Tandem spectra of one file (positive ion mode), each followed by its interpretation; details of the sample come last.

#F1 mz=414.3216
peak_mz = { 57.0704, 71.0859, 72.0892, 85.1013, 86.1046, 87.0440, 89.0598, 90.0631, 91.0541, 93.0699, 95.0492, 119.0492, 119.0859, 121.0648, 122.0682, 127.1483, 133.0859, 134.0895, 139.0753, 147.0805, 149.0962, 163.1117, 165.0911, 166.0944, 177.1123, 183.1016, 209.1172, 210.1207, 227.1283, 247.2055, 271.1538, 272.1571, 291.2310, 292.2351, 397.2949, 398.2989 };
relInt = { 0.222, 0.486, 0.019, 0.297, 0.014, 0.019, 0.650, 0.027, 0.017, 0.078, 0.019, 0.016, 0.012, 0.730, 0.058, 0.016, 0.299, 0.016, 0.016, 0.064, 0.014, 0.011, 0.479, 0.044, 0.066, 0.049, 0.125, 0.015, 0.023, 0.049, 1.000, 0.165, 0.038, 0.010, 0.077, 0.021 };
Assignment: Ion C23H44NO5+, likely [M+NH4]+ of C23H40O5; structure open. Observed at 4.5 min.
Structure candidates for C23H40O5 [M+NH4]+, most likely first: CCCCCCC(C)(C)c1ccc(OCCOCCOCCOCCO)cc1 0.30; not listed 0.70
Peak formulas, by exact mass: 57.0704 C4H9+; 71.0859 C5H11+; 85.1013 C6H13+; 93.0699 C7H9+; 121.0648 C8H9O+; 147.0805 C10H11O+; 165.0911 C10H13O2+; 183.1016 C10H15O3+; 209.1172 C12H17O3+; 271.1538 C14H23O5+; 397.2949 C23H41O5+ (loss of NH3)

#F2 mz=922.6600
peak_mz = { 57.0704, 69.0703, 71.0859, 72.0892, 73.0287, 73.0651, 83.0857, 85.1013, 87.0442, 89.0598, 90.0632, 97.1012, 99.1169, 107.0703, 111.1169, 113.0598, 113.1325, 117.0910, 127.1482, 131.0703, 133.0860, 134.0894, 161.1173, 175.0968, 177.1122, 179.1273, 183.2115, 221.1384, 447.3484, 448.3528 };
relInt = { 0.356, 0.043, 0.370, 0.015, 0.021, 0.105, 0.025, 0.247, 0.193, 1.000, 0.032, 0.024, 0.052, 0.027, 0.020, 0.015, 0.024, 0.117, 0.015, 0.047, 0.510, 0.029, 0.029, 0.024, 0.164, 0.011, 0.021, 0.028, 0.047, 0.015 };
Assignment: Ion C45H96NO17+, likely [M+NH4]+ of C45H92O17; structure open. Likely class: Organooxygen compounds. Observed at 4.6 min.
Structure candidates for C45H92O17 [M+NH4]+, most likely first: CCCCCCCCCCCCCOCCOCCOCCOCCOCCOCCOCCOCCOCCOCCOCCOCCOCCOCCOCCOCCO 0.41; CC(C)CCCCCCCCCCOCCOCCOCCOCCOCCOCCOCCOCCOCCOCCOCCOCCOCCOCCOCCOCCO 0.03; not listed 0.56
Peak formulas, by exact mass: 57.0704 C4H9+; 69.0703 C5H9+; 71.0859 C5H11+; 73.0651 C4H9O+; 85.1013 C6H13+; 87.0442 C4H7O2+; 89.0598 C4H9O2+; 99.1169 C7H15+; 117.0910 C6H13O2+; 131.0703 C6H11O3+; 133.0860 C6H13O3+; 177.1122 C8H17O4+; 447.3484 C28H47O4+

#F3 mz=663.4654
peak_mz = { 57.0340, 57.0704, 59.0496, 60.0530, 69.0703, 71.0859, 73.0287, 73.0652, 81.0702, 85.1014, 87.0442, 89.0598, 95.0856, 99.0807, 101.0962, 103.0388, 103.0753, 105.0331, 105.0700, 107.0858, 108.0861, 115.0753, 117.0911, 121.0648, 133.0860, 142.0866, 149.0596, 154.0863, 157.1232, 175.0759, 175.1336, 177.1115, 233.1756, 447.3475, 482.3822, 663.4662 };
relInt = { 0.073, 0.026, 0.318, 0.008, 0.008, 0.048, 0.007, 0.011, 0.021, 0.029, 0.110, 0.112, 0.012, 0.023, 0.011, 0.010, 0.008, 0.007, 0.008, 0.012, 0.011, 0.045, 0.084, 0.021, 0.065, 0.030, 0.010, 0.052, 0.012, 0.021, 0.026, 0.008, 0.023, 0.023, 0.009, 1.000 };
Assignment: Ion C33H68NaO11+, likely [M+Na]+ of C33H68O11; structure open. Another ion of the same compound would help confirm this. Observed at 4.6 min.
Peak formulas, by exact mass: 57.0340 C3H5O+; 57.0704 C4H9+; 59.0496 C3H7O+; 71.0859 C5H11+; 81.0702 C6H9+; 85.1014 C6H13+; 87.0442 C4H7O2+; 89.0598 C4H9O2+; 99.0807 C6H11O+; 115.0753 C6H11O2+; 117.0911 C6H13O2+; 121.0648 C8H9O+; 133.0860 C6H13O3+; 175.0759 C11H11O2+; 175.1336 C9H19O3+; 233.1756 C12H25O4+; 663.4662 C33H68NaO11+ (precursor)

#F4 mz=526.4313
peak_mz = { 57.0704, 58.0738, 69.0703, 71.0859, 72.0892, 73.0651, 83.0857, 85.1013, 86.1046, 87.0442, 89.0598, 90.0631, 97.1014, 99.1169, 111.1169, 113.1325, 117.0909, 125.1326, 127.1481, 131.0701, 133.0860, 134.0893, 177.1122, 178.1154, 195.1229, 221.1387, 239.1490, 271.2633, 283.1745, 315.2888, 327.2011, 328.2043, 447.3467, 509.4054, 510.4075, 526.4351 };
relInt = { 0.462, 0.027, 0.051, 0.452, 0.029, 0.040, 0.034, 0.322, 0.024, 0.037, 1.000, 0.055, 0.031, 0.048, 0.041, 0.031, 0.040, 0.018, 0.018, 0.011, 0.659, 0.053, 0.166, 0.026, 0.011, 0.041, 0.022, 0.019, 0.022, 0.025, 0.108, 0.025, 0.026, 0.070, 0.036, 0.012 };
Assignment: [M+NH4]+ of C27H56O8; a weak lead is CCCCCCCCCCCCCOCCOCCOCCOCCOCCOCCOCCO or something close to it. Observed at 4.6 min.
Structure candidates for C27H56O8 [M+NH4]+, most likely first: CCCCCCCCCCCCCOCCOCCOCCOCCOCCOCCOCCO 0.68; CC(C)CCCCCCCCCCOCCOCCOCCOCCOCCOCCOCCO 0.04; not listed 0.28
Peak formulas, by exact mass: 57.0704 C4H9+; 69.0703 C5H9+; 71.0859 C5H11+; 73.0651 C4H9O+; 85.1013 C6H13+; 99.1169 C7H15+; 111.1169 C8H15+; 327.2011 C14H31O8+; 509.4054 C27H57O8+ (loss of NH3); 526.4351 C27H60NO8+ (precursor)

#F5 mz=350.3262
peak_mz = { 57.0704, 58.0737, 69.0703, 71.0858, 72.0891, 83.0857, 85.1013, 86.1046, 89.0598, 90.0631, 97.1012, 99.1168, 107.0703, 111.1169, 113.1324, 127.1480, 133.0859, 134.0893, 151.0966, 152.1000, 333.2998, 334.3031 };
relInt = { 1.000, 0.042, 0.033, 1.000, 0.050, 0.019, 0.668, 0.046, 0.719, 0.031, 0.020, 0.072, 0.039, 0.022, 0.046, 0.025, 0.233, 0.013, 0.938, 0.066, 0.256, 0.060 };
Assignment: [M+NH4]+ of C19H40O4; a weak lead is 2-[2-(2-tridecoxyethoxy)ethoxy]ethanol, CCCCCCCCCCCCCOCCOCCOCCO or something close to it. Likely class: Organooxygen compounds. Observed at 4.6 min.
Structure candidates for C19H40O4 [M+NH4]+, most likely first: 2-[2-(2-tridecoxyethoxy)ethoxy]ethanol, CCCCCCCCCCCCCOCCOCCOCCO 0.59; 2-[2-[2-(11-methyldodecoxy)ethoxy]ethoxy]ethanol, CC(C)CCCCCCCCCCOCCOCCOCCO 0.07; not listed 0.34
Peak formulas, by exact mass: 57.0704 C4H9+; 71.0858 C5H11+; 85.1013 C6H13+; 99.1168 C7H15+; 113.1324 C8H17+; 151.0966 C6H15O4+; 333.2998 C19H41O4+ (loss of NH3)

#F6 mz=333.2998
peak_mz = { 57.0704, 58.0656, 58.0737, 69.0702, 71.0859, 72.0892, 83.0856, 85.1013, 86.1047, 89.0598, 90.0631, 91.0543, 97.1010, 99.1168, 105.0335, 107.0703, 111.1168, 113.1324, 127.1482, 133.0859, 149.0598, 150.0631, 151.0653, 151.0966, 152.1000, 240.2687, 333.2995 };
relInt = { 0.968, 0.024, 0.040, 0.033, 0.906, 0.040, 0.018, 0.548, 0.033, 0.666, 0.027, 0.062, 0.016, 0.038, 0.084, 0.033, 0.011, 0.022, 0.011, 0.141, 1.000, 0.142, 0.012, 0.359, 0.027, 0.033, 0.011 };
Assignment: Composition C19H41O4+; not identified further. Observed at 4.6 min.
Peak formulas, by exact mass: 57.0704 C4H9+; 71.0859 C5H11+; 85.1013 C6H13+; 91.0543 C7H7+; 151.0966 C6H15O4+; 333.2995 C19H41O4+ (precursor)

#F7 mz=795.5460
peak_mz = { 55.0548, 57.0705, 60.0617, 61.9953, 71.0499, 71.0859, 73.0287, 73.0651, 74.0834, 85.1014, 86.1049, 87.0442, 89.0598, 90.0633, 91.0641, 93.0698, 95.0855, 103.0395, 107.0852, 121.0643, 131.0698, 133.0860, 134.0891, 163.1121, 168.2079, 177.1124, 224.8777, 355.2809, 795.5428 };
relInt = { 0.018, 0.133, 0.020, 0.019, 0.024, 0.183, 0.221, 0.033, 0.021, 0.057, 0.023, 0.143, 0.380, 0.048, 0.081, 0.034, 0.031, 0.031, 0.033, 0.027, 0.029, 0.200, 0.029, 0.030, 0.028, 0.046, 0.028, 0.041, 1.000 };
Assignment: Ion C39H80NaO14+, likely [M+Na]+ of C39H80O14; structure open. Another ion of the same compound would help confirm this. Observed at 4.6 min.
Peak formulas, by exact mass: 55.0548 C4H7+; 57.0705 C4H9+; 71.0499 C4H7O+; 71.0859 C5H11+; 73.0287 C3H5O2+; 73.0651 C4H9O+; 85.1014 C6H13+; 87.0442 C4H7O2+; 89.0598 C4H9O2+; 93.0698 C7H9+; 95.0855 C7H11+; 103.0395 C4H7O3+; 107.0852 C8H11+; 121.0643 C8H9O+; 131.0698 C6H11O3+; 133.0860 C6H13O3+; 163.1121 C11H15O+; 177.1124 C8H17O4+; 355.2809 C19H40NaO4+; 795.5428 C39H80NaO14+ (precursor)

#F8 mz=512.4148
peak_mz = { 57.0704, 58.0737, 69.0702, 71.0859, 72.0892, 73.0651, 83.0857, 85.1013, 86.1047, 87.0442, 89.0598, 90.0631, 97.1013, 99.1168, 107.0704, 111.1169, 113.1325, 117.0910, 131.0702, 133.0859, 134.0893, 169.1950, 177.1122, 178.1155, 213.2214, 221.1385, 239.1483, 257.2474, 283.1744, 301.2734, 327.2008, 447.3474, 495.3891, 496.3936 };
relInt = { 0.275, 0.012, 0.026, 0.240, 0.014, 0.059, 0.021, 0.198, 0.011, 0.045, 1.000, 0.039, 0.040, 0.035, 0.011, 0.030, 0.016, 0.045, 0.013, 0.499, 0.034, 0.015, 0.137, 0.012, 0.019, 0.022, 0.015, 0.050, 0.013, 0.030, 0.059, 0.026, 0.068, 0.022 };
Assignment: [M+NH4]+ of C26H54O8; a weak lead is Dodecylheptaglycol, CCCCCCCCCCCCOCCOCCOCCOCCOCCOCCOCCO or something close to it. Observed at 4.6 min.
Structure candidates for C26H54O8 [M+NH4]+, most likely first: Dodecylheptaglycol, CCCCCCCCCCCCOCCOCCOCCOCCOCCOCCOCCO 0.54; not listed 0.46
Peak formulas, by exact mass: 57.0704 C4H9+; 71.0859 C5H11+; 73.0651 C4H9O+; 85.1013 C6H13+; 87.0442 C4H7O2+; 89.0598 C4H9O2+; 97.1013 C7H13+; 117.0910 C6H13O2+; 133.0859 C6H13O3+; 177.1122 C8H17O4+; 257.2474 C16H33O2+; 327.2008 C14H31O8+; 495.3891 C26H55O8+ (loss of NH3)

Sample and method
Species: Homo sapiens
Mass spectrometer: Q Exactive
Run details: time: day 1; material: arm skin swab; method: C18 reverse phase, positive ESI, Q Exactive; extract: ethanol-water (9:1)
